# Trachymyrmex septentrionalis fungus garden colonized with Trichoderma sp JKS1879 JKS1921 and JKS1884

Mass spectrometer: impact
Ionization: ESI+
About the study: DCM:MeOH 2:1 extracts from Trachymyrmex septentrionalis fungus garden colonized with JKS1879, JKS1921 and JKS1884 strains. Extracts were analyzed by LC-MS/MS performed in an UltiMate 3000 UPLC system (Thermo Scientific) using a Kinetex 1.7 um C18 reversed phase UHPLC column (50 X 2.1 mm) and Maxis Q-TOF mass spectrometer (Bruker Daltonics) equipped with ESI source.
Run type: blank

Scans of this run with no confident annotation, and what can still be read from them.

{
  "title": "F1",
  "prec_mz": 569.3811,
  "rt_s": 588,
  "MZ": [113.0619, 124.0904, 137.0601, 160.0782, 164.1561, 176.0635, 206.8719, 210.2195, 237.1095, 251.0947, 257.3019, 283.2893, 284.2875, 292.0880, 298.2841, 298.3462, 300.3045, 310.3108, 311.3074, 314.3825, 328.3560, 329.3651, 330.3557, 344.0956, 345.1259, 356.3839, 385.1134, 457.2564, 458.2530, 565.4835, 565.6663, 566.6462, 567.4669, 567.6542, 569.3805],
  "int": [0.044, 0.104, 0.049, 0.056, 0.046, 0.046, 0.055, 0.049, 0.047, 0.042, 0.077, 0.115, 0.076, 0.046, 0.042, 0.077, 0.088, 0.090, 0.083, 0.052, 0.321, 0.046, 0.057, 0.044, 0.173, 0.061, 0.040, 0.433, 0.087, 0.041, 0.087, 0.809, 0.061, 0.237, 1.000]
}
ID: Ion formula probably C33H54NaO6+. A better scan would help confirm this.

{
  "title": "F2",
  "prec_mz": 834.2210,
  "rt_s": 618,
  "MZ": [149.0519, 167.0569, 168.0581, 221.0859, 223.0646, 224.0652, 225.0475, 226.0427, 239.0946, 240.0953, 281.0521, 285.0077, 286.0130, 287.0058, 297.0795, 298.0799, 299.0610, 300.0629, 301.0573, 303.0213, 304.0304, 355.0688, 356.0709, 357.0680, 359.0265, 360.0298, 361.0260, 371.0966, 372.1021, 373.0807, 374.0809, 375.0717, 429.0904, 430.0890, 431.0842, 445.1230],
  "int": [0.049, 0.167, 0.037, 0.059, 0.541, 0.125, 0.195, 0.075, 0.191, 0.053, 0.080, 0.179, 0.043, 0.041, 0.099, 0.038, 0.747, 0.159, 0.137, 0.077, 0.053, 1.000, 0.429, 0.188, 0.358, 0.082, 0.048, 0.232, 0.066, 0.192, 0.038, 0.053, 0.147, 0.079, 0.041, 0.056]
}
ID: Reads as siloxane background ion.

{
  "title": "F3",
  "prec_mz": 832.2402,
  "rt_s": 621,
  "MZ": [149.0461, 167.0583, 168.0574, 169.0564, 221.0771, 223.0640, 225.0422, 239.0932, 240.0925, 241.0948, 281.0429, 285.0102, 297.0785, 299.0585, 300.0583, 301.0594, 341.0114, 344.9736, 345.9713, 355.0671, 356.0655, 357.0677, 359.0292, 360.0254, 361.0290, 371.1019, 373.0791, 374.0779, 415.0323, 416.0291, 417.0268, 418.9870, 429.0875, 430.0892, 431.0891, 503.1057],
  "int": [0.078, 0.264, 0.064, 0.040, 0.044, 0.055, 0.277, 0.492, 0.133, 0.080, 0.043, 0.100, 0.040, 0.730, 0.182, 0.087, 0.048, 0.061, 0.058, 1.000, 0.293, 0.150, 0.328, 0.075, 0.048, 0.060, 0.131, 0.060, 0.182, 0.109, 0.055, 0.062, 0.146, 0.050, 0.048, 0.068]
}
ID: Reads as siloxane background ion.

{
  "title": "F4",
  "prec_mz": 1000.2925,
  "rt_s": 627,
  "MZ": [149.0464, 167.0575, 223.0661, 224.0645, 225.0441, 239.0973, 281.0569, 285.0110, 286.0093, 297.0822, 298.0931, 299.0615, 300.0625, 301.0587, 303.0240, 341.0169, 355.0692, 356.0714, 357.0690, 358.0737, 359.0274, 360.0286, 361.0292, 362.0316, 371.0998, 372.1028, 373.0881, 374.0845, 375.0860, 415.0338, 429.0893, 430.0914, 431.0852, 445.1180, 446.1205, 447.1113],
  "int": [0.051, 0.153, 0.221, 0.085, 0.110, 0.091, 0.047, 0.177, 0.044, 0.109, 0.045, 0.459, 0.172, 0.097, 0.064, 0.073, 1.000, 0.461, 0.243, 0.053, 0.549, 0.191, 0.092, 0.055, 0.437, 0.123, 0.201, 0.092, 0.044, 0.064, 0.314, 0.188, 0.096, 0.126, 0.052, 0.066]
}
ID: Reads as siloxane background ion.

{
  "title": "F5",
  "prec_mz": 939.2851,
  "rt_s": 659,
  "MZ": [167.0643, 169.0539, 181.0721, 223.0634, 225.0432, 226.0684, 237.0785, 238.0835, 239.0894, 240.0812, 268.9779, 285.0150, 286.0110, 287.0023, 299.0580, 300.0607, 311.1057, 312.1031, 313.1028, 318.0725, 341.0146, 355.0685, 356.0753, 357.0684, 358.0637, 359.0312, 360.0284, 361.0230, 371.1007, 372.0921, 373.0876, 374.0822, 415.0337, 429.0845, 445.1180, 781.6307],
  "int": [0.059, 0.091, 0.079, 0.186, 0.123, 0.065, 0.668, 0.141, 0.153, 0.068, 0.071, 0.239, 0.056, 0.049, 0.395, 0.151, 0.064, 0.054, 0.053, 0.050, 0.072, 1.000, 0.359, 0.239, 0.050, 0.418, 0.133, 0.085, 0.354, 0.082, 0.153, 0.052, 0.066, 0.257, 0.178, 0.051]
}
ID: Reads as siloxane background ion.

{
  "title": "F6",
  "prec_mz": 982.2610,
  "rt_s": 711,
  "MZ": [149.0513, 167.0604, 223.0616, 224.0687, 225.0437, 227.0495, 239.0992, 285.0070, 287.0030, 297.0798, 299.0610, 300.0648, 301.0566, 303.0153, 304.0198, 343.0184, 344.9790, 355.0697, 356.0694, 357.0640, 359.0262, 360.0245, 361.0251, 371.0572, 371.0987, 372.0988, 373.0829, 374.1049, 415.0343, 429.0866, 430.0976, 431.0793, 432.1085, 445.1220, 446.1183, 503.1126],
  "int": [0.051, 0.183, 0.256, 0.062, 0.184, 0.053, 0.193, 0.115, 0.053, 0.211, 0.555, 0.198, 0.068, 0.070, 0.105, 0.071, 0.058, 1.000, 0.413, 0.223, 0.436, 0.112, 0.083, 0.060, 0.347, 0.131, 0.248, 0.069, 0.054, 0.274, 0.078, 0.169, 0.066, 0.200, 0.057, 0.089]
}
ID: Reads as siloxane background ion.

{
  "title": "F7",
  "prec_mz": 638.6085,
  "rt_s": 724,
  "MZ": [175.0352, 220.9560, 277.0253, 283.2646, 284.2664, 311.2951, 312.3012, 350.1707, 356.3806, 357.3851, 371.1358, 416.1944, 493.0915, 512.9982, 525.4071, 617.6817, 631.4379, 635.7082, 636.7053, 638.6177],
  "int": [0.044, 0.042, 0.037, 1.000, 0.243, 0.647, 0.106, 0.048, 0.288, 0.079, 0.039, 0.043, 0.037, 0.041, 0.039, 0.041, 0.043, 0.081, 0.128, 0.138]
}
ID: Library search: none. Tentative formulas, best first: C40H80NO4+, score 0.34.

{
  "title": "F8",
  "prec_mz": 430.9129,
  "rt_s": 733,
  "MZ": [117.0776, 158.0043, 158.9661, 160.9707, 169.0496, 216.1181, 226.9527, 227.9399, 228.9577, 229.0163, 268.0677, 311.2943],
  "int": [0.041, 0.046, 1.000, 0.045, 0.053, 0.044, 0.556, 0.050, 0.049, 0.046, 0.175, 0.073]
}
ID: Probably not a sample metabolite as such: salt cluster ion, C6O6F9Na4+.

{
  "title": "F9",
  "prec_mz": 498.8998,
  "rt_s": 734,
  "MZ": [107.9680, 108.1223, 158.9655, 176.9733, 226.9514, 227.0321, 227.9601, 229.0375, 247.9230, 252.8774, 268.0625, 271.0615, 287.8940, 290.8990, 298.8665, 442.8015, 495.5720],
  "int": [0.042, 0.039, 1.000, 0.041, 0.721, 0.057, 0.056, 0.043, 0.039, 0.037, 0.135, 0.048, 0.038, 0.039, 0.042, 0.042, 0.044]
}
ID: Reads as inorganic or metal-containing ion.

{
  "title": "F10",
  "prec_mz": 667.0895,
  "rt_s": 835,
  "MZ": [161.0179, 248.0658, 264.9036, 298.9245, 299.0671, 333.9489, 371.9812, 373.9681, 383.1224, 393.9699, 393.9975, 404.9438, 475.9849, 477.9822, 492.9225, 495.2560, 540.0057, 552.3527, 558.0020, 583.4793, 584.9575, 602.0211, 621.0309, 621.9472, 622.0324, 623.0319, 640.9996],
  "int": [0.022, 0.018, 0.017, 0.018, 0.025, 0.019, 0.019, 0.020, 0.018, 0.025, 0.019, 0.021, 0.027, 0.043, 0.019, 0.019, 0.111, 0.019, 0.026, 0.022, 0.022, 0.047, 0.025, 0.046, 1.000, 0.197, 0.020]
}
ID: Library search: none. No formula scored well.
